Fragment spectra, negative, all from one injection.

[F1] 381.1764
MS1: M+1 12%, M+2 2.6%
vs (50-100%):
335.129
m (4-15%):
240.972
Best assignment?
Ion formula probably C16H29O10-. This scan alone may not settle the call. Some main peaks are unassigned, so the spectrum may be mixed. Elutes at 29.0 min. Energy setting: 35.

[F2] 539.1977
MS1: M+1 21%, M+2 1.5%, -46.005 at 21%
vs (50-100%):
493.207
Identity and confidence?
Ion formula probably C22H35O15-. This scan alone may not settle the call. Some main peaks are unassigned, so the spectrum may be mixed. Elutes at 29.0 min. Energy setting: 35.

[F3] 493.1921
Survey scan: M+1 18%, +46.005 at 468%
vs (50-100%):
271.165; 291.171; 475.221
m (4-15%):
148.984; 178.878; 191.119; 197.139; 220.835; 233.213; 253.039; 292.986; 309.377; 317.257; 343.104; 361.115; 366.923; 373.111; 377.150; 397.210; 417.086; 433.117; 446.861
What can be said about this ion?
Ion formula probably C21H33O13-. This ion alone may not settle the call. Some main peaks are unassigned, so the spectrum may be mixed. Elutes at 29.0 min. Energy setting: 35.

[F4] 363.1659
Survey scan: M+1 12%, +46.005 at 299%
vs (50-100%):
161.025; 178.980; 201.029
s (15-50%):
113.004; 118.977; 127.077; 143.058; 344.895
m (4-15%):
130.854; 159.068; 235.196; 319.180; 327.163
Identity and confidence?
Ion formula probably C16H27O9-. This ion alone may not settle the call. Some main peaks are unassigned, so the spectrum may be mixed. Elutes at 29.0 min. Energy setting: 35.

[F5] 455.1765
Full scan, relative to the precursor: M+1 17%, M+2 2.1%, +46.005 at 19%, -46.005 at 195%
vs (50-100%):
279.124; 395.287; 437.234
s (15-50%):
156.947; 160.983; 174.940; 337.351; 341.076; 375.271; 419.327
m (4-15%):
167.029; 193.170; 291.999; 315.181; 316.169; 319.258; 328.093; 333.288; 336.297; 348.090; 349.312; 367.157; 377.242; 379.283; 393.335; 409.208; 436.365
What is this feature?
Ion formula probably C18H31O13-. This ion alone may not settle the call. Some main peaks are unassigned, so the spectrum may be mixed. Elutes at 29.2 min. Energy setting: 35.

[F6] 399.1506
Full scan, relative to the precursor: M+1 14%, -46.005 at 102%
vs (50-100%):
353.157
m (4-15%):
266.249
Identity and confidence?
Ion formula probably C15H27O12-. This ion alone may not settle the call. Some main peaks are unassigned, so the spectrum may be mixed. Elutes at 29.2 min. Energy setting: 35.

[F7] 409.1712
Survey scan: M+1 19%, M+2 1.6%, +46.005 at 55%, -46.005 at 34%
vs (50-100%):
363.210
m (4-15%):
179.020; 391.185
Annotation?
Ion formula C17H29O11-; adduct and structure open. This scan alone may not settle the call. Some main peaks are unassigned, so the spectrum may be mixed. Elutes at 29.2 min. Energy setting: 35.

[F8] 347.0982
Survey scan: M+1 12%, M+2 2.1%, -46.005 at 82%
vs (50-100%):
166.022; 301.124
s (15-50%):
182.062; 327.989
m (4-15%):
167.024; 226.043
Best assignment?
Ion formula probably C14H19O10-. This ion alone may not settle the call. Some main peaks are unassigned, so the spectrum may be mixed. Elutes at 29.3 min. Energy setting: 35.

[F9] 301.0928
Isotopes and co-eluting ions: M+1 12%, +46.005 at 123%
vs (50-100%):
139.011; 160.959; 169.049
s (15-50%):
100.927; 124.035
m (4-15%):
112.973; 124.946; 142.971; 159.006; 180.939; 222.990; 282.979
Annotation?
Ion formula probably C13H17O8-. This scan alone may not settle the call. Some main peaks are unassigned, so the spectrum may be mixed. Elutes at 29.3 min. Energy setting: 35.

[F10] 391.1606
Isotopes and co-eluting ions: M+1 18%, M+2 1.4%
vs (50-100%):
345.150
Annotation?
Ion formula probably C17H27O10-. This ion alone may not settle the call. Elutes at 29.4 min. Energy setting: 35.

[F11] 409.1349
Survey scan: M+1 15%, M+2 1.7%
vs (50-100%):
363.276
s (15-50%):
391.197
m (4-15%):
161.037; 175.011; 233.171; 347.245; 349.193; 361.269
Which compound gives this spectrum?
Ion formula probably C16H25O12-. This ion alone may not settle the call. Some main peaks are unassigned, so the spectrum may be mixed. Elutes at 29.4 min. Energy setting: 35.

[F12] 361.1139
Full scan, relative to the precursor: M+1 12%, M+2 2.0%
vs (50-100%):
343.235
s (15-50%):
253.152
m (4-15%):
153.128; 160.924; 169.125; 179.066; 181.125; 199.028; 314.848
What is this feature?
Ion formula probably C15H21O10-. This ion alone may not settle the call. Some main peaks are unassigned, so the spectrum may be mixed. Elutes at 29.5 min. Energy setting: 35.

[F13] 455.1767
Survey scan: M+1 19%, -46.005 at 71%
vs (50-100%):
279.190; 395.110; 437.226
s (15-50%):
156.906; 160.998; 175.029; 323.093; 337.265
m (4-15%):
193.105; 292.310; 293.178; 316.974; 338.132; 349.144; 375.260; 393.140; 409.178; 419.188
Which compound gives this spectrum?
Ion formula probably C18H31O13-. This scan alone may not settle the call. Some main peaks are unassigned, so the spectrum may be mixed. Elutes at 29.6 min. Energy setting: 35.

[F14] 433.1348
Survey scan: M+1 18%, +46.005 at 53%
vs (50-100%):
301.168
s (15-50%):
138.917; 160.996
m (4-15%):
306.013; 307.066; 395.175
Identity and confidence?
Ion formula probably C18H25O12-. This scan alone may not settle the call. Elutes at 29.7 min. Energy setting: 35.

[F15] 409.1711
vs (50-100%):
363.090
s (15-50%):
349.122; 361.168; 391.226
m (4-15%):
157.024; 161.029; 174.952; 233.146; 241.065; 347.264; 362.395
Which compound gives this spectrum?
Ion formula probably C17H29O11-. This scan alone may not settle the call. Some main peaks are unassigned, so the spectrum may be mixed. The spectrum may be mixed. Elutes at 29.7 min. Energy setting: 35.

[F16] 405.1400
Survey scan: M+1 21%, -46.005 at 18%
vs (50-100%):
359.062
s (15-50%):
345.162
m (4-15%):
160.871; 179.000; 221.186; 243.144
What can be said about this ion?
Ion formula probably C17H25O11-. This scan alone may not settle the call. Some main peaks are unassigned, so the spectrum may be mixed. Elutes at 29.8 min. Energy setting: 35.

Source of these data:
Listed for the study as a whole: Petroselinum crispum, blank sample
Mass spectrometer: LTQ-FT (Thermo Fisher Scientific)
Sample metadata: cultivar: Paramount; organism: Petroselinum crispum; treatment: greenhouse grown; tissue: shoot
Study: LC-MS analysis of parsley
Accession: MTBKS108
